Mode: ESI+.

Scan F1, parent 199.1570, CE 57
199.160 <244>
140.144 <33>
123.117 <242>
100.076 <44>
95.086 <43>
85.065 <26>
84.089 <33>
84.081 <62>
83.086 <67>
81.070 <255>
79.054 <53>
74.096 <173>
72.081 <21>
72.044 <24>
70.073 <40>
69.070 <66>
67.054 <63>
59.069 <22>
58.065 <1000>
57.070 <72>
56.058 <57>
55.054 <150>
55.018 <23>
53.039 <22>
Likely multiply charged ion. This ion alone may not settle the call. The spectrum may be mixed. It comes off at 6.2 min.

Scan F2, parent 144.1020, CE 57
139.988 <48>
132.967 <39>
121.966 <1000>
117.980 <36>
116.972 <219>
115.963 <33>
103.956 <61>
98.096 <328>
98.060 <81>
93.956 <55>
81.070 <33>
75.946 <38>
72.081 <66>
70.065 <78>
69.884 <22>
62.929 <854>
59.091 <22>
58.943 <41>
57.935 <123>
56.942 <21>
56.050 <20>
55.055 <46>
Ion formula C7H14NO2+; adduct and structure open. Some main peaks are unassigned, so the spectrum may be mixed. It comes off at 6.0 min.

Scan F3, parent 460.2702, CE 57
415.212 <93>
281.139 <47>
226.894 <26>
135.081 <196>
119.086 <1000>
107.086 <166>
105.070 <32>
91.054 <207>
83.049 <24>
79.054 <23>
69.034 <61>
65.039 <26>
Tentative formulas, best first: C26H38NO6+ (score 0.89, explains 97%). If C26H38NO6+: assigned ions: 415.212 C24H31O6+, 281.139 C15H21O5+, 135.081 C9H11O+, 119.086 C9H11+, 107.086 C8H11+, 91.054 C7H7+, 69.034 C4H5O+. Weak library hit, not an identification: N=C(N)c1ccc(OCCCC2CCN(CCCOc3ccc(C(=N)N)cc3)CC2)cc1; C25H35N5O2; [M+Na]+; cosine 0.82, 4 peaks. It comes off at 1.2 min.

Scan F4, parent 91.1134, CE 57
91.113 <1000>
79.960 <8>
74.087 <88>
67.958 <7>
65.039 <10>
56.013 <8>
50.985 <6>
Mass differences fit NH3 to 74.087. No formula scored well. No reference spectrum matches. It comes off at 9.0 min.

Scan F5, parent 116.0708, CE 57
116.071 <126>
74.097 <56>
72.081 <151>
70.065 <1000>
Ion C5H10NO2+, likely [M+H]+ of C5H9NO2; structure open. Likely class: Carboxylic acids and derivatives. It comes off at 2.4 min.
Candidates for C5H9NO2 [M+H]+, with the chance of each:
Proline, O=C(O)C1CCCN1 (34%)
other (66%)
Assigned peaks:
116.071 C5H10NO2+ precursor
72.081 C4H10N+ (CO2 lost)
70.065 C4H8N+ (CH2O2 lost)

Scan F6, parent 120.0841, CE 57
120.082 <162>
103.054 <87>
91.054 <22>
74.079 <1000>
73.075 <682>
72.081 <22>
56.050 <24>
Mass differences fit CH2O2 to 74.079. No formula scored well. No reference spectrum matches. It comes off at 7.7 min.

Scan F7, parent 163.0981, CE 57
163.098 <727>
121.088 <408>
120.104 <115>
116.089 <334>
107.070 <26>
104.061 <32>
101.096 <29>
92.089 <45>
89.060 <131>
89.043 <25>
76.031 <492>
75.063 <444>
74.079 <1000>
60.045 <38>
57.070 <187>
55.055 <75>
Mass differences fit C2H2O to 121.088. Small ions: 89.060 C4H9O2+, 57.070 C4H9+, 55.055 C4H7+. No formula scored well. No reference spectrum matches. The spectrum may be mixed. It comes off at 8.4 min.

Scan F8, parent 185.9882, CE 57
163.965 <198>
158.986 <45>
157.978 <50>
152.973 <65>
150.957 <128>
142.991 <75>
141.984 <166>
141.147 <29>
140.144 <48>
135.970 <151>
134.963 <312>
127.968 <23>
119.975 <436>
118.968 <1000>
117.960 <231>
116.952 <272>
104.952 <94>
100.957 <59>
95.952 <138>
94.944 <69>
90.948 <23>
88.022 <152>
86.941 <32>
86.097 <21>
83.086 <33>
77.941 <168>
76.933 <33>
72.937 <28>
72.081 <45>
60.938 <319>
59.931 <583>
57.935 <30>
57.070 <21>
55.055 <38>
Likely inorganic or metal-containing ion. The spectrum may be mixed. It comes off at 1.2 min.

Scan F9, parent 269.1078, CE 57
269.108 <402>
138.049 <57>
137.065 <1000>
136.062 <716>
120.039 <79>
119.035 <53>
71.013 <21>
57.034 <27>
Ion formula C10H14N5O4+; adduct and structure open. What was isolated is the M+1 isotope of that ion. It comes off at 4.8 min.

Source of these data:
Source given for the study: Eggerthella lenta
Instrument: Thermo Q Exactive HF hybrid Orbitrap
Sample metadata: strain: 2243; time: 56; sample: HR_2243_TP4i_2; arg group: HR; chromatography: HILIC; ACQUITY UPLC BEH Amide (150 x 2.1mm,1.7um); time point: TP4
Data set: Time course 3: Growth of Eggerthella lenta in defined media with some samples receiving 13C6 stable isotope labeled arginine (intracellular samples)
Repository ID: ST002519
